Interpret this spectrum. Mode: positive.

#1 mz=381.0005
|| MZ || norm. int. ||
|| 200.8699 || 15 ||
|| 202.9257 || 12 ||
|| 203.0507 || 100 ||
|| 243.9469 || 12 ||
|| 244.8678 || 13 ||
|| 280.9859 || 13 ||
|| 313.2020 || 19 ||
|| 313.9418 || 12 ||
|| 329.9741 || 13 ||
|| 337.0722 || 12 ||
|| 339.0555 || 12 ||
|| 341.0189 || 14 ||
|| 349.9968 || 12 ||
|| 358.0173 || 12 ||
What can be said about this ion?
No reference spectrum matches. Formula candidates: C16H15BrClN2O2+ (62% of fragment height). RT = 15 s

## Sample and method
Species: Streptococcus mutans
Acquired on: maXis
Preparation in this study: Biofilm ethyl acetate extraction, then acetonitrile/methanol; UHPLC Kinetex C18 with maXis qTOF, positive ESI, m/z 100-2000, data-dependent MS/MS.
Material: biofilm extract
Data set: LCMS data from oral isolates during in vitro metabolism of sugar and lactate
